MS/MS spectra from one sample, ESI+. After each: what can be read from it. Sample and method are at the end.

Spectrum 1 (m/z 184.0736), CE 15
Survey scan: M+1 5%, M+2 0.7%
{"mass_to_charge": [125.000, 184.074, 166.062, 104.108, 155.086], "I": [100, 19, 12, 5, 3], "annotation": ["C2H6O4P+ (C3H9N lost)", "precursor", "C5H13NO3P+ (H2O lost)", "C5H14NO+ (HPO3 lost)", ""]}
ID: Ion formula probably C5H15NO4P+. A better scan would help confirm this. Estimated probability 0.84. It comes off at 12.8 min.
Candidates for C5H14NO4P [M+H]+, with the chance of each: Phosphocholine, C[N+](C)(C)CCOP(=O)([O-])O, p=15%; not listed, p=85%

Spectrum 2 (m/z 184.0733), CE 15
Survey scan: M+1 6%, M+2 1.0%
{"mass_to_charge": [125.000, 128.061, 166.061, 184.070, 104.108, 167.074, 157.097, 184.074, 167.070, 129.060], "I": [100, 14, 10, 9, 7, 5, 5, 4, 3, 3], "annotation": ["C2H6O4P+ (C3H9N lost)", "", "", "", "C5H14NO+ (HPO3 lost)", "", "", "precursor", "", ""]}
ID: Ion formula probably C5H15NO4P+. A better scan would help confirm this. Estimated probability 0.83. It comes off at 13.1 min.

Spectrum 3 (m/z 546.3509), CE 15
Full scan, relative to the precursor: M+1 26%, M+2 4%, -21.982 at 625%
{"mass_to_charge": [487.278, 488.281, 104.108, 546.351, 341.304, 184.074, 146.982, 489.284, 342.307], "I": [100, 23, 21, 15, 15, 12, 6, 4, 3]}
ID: The ion is C26H54NNaO7P+. It comes off at 13.7 min.

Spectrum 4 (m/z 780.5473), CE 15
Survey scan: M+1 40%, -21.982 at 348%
{"mass_to_charge": [184.073, 780.548, 597.483, 721.476, 598.486, 722.477, 575.501, 125.000, 185.076, 146.982], "I": [100, 46, 26, 17, 11, 9, 9, 7, 7, 5], "annotation": ["", "precursor", "", "", "", "C38H70NNaO8P+ (C4H10 lost)", "C35H68NaO4+", "", "", "C2H5NaO4P+"]}
ID: Ion formula probably C42H80NNaO8P+. Class: Glycerophospholipids. Estimated probability 0.62. It comes off at 13.9 min.

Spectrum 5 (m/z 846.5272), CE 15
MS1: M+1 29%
{"mass_to_charge": [846.525, 786.450, 787.454, 184.074, 788.458, 787.435, 785.450, 787.476, 844.514, 780.552], "I": [100, 65, 51, 37, 22, 13, 13, 13, 10, 9], "annotation": ["precursor", "", "C42H69NaO10P+ (C3H9N lost)", "", "", "", "", "C42H71NNaO9P+•", "", ""]}
ID: Ion formula probably C45H78NNaO10P+. Another ion of the same compound would help confirm this. Estimated probability 0.52. It comes off at 14.2 min.

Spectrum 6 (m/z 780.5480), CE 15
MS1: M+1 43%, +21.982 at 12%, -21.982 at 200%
{"mass_to_charge": [184.074, 780.548, 597.483, 721.473, 598.486, 125.000, 575.500, 185.077, 146.982, 722.476], "I": [100, 36, 20, 12, 8, 7, 7, 6, 5, 5], "annotation": ["", "precursor", "", "", "", "", "C35H68NaO4+", "", "C2H5NaO4P+", ""]}
ID: Ion formula probably C42H80NNaO8P+. Class: Glycerophospholipids. Estimated probability 0.62. It comes off at 14.2 min.

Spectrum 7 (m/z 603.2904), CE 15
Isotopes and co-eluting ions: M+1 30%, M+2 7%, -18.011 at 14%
{"mass_to_charge": [287.237, 269.225, 155.011, 193.017, 361.271, 133.101, 288.240, 185.132, 189.164, 171.117], "I": [100, 94, 48, 34, 33, 26, 24, 23, 22, 21], "annotation": ["C20H31O+", "", "C3H8O5P+", "", "", "C10H13+", "", "C14H17+", "C14H21+", "C13H15+"]}
ID: Ion formula probably C29H48O11P+. Estimated probability 0.73. It comes off at 14.2 min.

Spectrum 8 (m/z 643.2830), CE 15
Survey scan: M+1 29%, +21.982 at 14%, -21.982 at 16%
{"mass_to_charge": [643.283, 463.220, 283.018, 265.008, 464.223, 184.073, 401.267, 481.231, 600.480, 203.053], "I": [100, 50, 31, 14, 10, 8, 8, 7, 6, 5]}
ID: The ion is C29H49NaO12P+. It comes off at 14.2 min.

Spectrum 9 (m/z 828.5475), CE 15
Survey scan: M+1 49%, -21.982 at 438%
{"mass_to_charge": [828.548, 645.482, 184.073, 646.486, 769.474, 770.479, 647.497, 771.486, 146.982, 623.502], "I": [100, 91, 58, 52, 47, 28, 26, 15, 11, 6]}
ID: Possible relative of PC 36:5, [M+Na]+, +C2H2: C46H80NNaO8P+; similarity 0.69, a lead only. It comes off at 15.5 min.

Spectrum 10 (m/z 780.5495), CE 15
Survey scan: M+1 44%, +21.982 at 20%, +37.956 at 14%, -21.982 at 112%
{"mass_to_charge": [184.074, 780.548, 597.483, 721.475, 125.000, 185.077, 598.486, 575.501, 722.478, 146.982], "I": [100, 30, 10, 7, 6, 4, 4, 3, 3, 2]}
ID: Ion formula probably C42H80NNaO8P+. Class: Glycerophospholipids. Estimated probability 0.62. It comes off at 15.5 min.

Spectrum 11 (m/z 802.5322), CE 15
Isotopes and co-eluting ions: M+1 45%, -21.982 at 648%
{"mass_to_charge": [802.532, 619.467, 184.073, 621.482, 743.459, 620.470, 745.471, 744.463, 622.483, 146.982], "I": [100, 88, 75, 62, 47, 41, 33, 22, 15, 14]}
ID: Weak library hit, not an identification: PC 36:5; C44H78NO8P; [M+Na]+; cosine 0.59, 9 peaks. It comes off at 15.6 min.

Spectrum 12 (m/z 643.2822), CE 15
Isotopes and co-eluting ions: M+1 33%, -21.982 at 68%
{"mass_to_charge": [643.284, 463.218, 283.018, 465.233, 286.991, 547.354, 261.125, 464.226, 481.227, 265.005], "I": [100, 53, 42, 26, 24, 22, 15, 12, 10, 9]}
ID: The ion is C29H49NaO12P+. It comes off at 15.8 min.

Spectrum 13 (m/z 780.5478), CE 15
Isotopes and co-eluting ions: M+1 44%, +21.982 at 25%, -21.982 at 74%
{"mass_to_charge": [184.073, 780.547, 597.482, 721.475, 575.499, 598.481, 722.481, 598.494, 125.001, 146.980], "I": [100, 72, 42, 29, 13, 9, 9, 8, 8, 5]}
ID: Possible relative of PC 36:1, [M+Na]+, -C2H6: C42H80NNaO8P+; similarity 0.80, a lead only. It comes off at 15.8 min.

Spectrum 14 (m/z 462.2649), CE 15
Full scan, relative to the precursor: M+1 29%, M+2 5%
{"mass_to_charge": [157.102, 337.254, 159.116, 209.136, 199.150, 169.101, 183.117, 338.256, 105.070, 145.100], "I": [100, 73, 67, 64, 63, 62, 61, 61, 60, 59], "annotation": ["C12H13+", "C24H33O+", "", "C13H21S+", "C15H19+", "C13H13+", "C14H15+", "", "C8H9+", ""]}
ID: C26H40NO4S+; most likely C26H43NO6S as [M+H-2H2O]+. No structure assigned. Estimated probability 0.74. It comes off at 15.9 min.

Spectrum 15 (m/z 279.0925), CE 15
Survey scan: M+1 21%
{"mass_to_charge": [201.047, 279.094, 173.052, 171.037, 202.052, 100.089, 153.069, 141.068, 151.054, 122.999], "I": [100, 33, 24, 13, 11, 6, 5, 5, 4, 4], "annotation": ["C12H10OP+ (C6H6 lost)", "precursor", "", "", "", "", "", "", "", ""]}
ID: [M+H]+ of C18H15OP; best candidate, uncertain: Triphenylphosphine oxide, O=P(c1ccccc1)(c1ccccc1)c1ccccc1. Class: Benzene and substituted derivatives. A better scan would help confirm this. Estimated probability 0.58. It comes off at 16.5 min.
Candidates for C18H15OP [M+H]+, with the chance of each: Triphenylphosphine oxide, O=P(c1ccccc1)(c1ccccc1)c1ccccc1, p=58%; not listed, p=42%

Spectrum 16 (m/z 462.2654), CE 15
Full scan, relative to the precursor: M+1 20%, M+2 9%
{"mass_to_charge": [126.022, 337.252, 227.143, 319.242, 462.266, 183.115, 199.148, 171.118, 343.780, 319.728], "I": [100, 85, 50, 36, 33, 32, 29, 26, 26, 23], "annotation": ["C2H8NO3S+", "", "C16H19O+", "C24H31+", "precursor", "", "C15H19+", "C13H15+", "", ""]}
ID: Ion formula probably C26H40NO4S+. Estimated probability 0.80. It comes off at 16.5 min.

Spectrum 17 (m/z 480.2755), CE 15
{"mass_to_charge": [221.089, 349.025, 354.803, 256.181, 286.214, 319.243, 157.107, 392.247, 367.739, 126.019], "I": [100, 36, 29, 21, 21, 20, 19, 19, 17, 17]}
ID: By mass alone: 126.019 C5H4NO3+. The spectrum may be mixed. It comes off at 16.6 min.

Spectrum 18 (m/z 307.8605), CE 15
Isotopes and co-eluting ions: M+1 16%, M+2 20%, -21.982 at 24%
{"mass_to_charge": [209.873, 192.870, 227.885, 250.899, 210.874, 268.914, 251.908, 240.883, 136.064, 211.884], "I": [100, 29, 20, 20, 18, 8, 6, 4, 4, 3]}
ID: Reads as inorganic or metal-containing ion. Estimated probability 0.80. It comes off at 16.7 min.

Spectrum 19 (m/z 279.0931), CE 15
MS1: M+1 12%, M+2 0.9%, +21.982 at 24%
{"mass_to_charge": [201.047, 279.094, 173.054, 183.036, 202.055, 202.046, 172.865, 201.177, 171.861, 154.080], "I": [100, 28, 14, 8, 6, 5, 5, 5, 5, 4], "annotation": ["C12H10OP+ (C6H6 lost)", "precursor", "", "", "", "", "", "", "", ""]}
ID: [M+H]+ of C18H15OP; best candidate, uncertain: Triphenylphosphine oxide, O=P(c1ccccc1)(c1ccccc1)c1ccccc1. Class: Benzene and substituted derivatives. A better scan would help confirm this. Estimated probability 0.58. It comes off at 16.7 min.
Candidates for C18H15OP [M+H]+, with the chance of each: Triphenylphosphine oxide, O=P(c1ccccc1)(c1ccccc1)c1ccccc1, p=58%; not listed, p=42%

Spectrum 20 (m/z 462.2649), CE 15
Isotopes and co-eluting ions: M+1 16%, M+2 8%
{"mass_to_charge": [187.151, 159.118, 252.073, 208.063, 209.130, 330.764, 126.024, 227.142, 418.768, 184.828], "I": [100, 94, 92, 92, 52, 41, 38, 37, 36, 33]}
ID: By mass alone: 159.118 C12H15+. It comes off at 16.7 min.

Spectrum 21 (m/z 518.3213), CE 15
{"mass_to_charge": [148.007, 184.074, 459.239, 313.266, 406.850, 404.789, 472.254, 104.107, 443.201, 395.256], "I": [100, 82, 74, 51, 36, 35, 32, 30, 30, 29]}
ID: Ion formula probably C24H50NNaO7P+. A better scan would help confirm this. Much of the strong signal is not assigned to this ion. The spectrum may be mixed. It comes off at 16.9 min.

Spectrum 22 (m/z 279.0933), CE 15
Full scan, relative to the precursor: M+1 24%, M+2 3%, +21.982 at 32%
{"mass_to_charge": [201.046, 279.092, 202.050, 171.037, 128.062, 173.049, 183.038, 154.079, 202.045, 184.980], "I": [100, 32, 25, 19, 12, 10, 6, 5, 5, 5], "annotation": ["C12H10OP+ (C6H6 lost)", "precursor", "", "", "", "", "", "", "", ""]}
ID: [M+H]+ of C18H15OP; best candidate, uncertain: Triphenylphosphine oxide, O=P(c1ccccc1)(c1ccccc1)c1ccccc1. Class: Benzene and substituted derivatives. Estimated probability 0.58. It comes off at 17.0 min.
Candidates for C18H15OP [M+H]+, with the chance of each: Triphenylphosphine oxide, O=P(c1ccccc1)(c1ccccc1)c1ccccc1, p=58%; not listed, p=42%

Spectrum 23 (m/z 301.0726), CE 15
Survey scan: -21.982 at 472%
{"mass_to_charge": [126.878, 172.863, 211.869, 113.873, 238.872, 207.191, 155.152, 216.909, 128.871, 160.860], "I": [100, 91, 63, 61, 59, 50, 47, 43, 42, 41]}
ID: Ion formula probably C18H15NaOP+. Another ion of the same compound would help confirm this. Much of the strong signal is not assigned to this ion. It comes off at 17.1 min.

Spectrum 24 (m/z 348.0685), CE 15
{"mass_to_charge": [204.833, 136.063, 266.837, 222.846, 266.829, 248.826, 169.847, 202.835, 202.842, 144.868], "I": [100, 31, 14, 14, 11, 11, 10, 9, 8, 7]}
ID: Ion formula probably C10H15N5O7P+. The call may need more than this one scan. Much of the strong signal is not assigned to this ion. The spectrum may be mixed. It comes off at 17.1 min.

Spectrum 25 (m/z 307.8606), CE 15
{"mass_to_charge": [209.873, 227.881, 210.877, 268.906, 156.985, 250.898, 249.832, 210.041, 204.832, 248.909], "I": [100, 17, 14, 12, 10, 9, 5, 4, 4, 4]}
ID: Reads as inorganic or metal-containing ion. Estimated probability 0.80. It comes off at 17.2 min.

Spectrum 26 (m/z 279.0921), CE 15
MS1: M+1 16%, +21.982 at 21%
{"mass_to_charge": [201.047, 279.095, 173.051, 202.052, 171.039, 209.017, 171.034, 133.023, 120.057, 134.022], "I": [100, 28, 15, 11, 7, 5, 5, 4, 3, 3], "annotation": ["C12H10OP+ from *P(=O)(c1ccccc1)c1ccccc1", "precursor", "", "", "", "", "", "", "", ""]}
ID: Likely Triphenylphosphine oxide, O=P(c1ccccc1)(c1ccccc1)c1ccccc1 (C18H15OP, [M+H]+). Class: Benzene and substituted derivatives. Estimated probability 0.72. It comes off at 17.3 min.
Candidates for C18H15OP [M+H]+, with the chance of each: Triphenylphosphine oxide, O=P(c1ccccc1)(c1ccccc1)c1ccccc1, p=72%; not listed, p=28%

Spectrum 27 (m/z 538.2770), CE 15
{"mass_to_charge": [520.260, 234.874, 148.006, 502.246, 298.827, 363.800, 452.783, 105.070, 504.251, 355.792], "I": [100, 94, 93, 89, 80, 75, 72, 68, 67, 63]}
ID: Ion formula probably C26H45NNaO7S+. A better scan would help confirm this. Much of the strong signal is not assigned to this ion. The spectrum may be mixed. It comes off at 17.3 min.

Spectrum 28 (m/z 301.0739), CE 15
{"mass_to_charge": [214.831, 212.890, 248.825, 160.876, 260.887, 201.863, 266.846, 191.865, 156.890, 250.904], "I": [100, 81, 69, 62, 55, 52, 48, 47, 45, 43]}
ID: The ion is C18H15NaOP+. Another ion of the same compound would help confirm this. Much of the strong signal is not assigned to this ion. The spectrum may be mixed. It comes off at 17.4 min.

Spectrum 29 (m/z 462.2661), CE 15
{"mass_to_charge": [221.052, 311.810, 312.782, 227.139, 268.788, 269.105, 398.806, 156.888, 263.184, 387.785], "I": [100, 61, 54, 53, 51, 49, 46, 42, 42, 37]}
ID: Not annotated. The spectrum may be mixed. It comes off at 17.6 min.

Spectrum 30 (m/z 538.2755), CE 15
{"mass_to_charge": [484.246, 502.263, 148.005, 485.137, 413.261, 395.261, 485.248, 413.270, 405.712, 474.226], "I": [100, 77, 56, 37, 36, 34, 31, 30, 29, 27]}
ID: Mass differences fit 3 H2O to 484.246. The spectrum may be mixed. It comes off at 17.6 min.

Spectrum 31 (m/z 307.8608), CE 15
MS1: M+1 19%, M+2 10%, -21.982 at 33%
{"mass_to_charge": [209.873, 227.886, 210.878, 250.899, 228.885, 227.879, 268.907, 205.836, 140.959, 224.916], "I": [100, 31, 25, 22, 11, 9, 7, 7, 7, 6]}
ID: Reads as inorganic or metal-containing ion. A better scan would help confirm this. Estimated probability 0.78. It comes off at 17.7 min.

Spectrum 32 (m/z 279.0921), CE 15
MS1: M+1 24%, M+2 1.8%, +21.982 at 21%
{"mass_to_charge": [201.047, 279.090, 202.046, 173.056, 123.001, 129.071, 171.036, 174.892, 127.054, 173.049], "I": [100, 23, 11, 10, 9, 8, 5, 5, 4, 4], "annotation": ["C12H10OP+ (C6H6 lost)", "", "", "", "", "", "", "", "", ""]}
ID: [M+H]+ of C18H15OP; best candidate, uncertain: Triphenylphosphine oxide, O=P(c1ccccc1)(c1ccccc1)c1ccccc1. Class: Benzene and substituted derivatives. Estimated probability 0.58. It comes off at 17.8 min.
Candidates for C18H15OP [M+H]+, with the chance of each: Triphenylphosphine oxide, O=P(c1ccccc1)(c1ccccc1)c1ccccc1, p=58%; not listed, p=42%

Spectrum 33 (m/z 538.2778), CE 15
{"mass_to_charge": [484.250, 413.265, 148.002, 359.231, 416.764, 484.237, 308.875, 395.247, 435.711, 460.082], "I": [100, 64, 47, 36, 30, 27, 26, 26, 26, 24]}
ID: The ion is C26H45NNaO7S+. A better scan would help confirm this. Much of the strong signal is not assigned to this ion. The spectrum may be mixed. It comes off at 17.8 min.

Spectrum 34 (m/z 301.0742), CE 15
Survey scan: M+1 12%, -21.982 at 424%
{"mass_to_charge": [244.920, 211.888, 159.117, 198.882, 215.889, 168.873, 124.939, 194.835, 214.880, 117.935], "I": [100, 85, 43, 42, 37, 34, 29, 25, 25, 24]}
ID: The ion is C18H15NaOP+. Another ion of the same compound would help confirm this. Much of the strong signal is not assigned to this ion. It comes off at 18.0 min.

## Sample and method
MS platform: Waters SYNAPT G2-S
